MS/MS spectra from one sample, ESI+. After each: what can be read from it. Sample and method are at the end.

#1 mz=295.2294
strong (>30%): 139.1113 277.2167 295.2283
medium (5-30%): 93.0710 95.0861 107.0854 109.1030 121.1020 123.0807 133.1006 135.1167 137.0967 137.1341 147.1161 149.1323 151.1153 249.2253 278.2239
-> Best ion formula, uncertain: C18H31O3+. This ion alone may not settle the call. Estimated probability 0.50. It comes off at 482 s.
Assigned peaks: m/z 295.2283 precursor | m/z 277.2167 C18H29O2+ (loss of H2O) | m/z 137.1341 C10H17+ | m/z 137.0967 C9H13O+ | m/z 135.1167 C10H15+ | m/z 123.0807 C8H11O+ | m/z 121.1020 C9H13+ | m/z 107.0854 C8H11+ | m/z 95.0861 C7H11+ | m/z 93.0710 C7H9+

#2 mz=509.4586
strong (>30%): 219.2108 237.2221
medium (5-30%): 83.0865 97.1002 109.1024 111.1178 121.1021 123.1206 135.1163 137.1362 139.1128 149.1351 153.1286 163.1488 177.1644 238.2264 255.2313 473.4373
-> Losses from the precursor: 2 H2O to 473.4373. By mass alone: 163.1488 C12H19+, 153.1286 C10H17O+, 139.1128 C9H15O+, 121.1021 C9H13+, 111.1178 C8H15+, 109.1024 C8H13+, 83.0865 C6H11+. It comes off at 504 s.

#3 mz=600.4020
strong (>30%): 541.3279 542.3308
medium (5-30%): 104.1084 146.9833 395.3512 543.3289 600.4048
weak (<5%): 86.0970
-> Ion C30H60NNaO7P+, likely [M+Na]+ of C30H60NO7P; structure open. Class: Glycerophospholipids. Estimated probability 0.97. It comes off at 508 s.
Assigned peaks: m/z 600.4048 precursor | m/z 541.3279 C27H51NaO7P+ (loss of C3H9N) | m/z 395.3512 C23H48NaO3+ | m/z 146.9833 C2H5NaO4P+ | m/z 104.1084 C5H14NO+

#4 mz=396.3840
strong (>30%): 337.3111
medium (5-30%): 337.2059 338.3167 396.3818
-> Best ion formula, uncertain: C25H50NO2+. Estimated probability 0.85. It comes off at 517 s.
Assigned peaks: m/z 396.3818 precursor | m/z 337.3111 C22H41O2+ (loss of C3H9N)

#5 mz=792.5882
strong (>30%): 184.0747
medium (5-30%): 185.0775 605.5521 606.5552 792.5938
weak (<5%): 146.9838 653.5496 733.5181 734.5134
-> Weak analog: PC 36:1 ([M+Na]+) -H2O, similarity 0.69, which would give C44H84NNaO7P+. It comes off at 545 s.

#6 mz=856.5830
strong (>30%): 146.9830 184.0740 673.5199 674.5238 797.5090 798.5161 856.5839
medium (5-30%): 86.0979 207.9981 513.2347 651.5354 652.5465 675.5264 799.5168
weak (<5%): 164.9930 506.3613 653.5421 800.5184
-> Tentatively the lipid PC 40:6 (C48H84NO8P, [M+Na]+). Estimated probability 0.56. It comes off at 573 s.
Assigned peaks: m/z 856.5839 precursor | m/z 164.9930 C2H7NaO5P+ | m/z 146.9830 C2H5NaO4P+ | m/z 86.0979 C5H12N+

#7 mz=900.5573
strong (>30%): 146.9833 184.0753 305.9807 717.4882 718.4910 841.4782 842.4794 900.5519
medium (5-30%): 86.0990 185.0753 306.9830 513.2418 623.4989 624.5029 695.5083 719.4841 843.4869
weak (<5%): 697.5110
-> Probably PC 44:12, C52H80NO8P, as [M+Na]+. Estimated probability 0.83. It comes off at 614 s.
Assigned peaks: m/z 900.5519 precursor | m/z 843.4869 C48H71NNaO8P+• | m/z 146.9833 C2H5NaO4P+

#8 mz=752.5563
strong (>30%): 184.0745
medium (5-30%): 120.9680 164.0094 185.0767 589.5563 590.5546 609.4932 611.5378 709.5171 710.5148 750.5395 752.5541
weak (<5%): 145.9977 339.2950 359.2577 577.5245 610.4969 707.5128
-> Best ion formula, uncertain: C43H79NO7P+. Class: Glycerophospholipids. This scan alone may not settle the call. Estimated probability 0.80. It comes off at 624 s.
Assigned peaks: m/z 710.5148 C40H73NO7P+ (loss of C3H6) | m/z 609.4932 C40H65O4+ | m/z 590.5546 C38H72NO3+ | m/z 589.5563 C39H73O3+ | m/z 577.5245 C37H69O4+

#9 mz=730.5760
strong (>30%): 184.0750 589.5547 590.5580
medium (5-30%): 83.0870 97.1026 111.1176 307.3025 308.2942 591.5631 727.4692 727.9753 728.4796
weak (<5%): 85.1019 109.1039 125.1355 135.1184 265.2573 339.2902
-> Ion formula C41H81NO7P+; adduct and structure open. This scan alone may not settle the call. It comes off at 657 s.

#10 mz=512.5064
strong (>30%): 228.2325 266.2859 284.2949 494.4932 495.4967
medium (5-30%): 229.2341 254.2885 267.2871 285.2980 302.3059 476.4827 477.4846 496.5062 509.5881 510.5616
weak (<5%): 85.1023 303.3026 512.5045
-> Best ion formula, uncertain: C32H66NO3+. This scan alone may not settle the call. It comes off at 661 s.

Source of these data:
Source given for the study: food metagenome
Mass spectrometer: maXis
Study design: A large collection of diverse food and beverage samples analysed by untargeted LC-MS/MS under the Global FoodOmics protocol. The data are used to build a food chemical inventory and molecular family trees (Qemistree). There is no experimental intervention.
Method: dilution 5x
Material: kaplin smelt 18
Study: GFOP - subsets - Qemistree
Tags: food, global foodomics
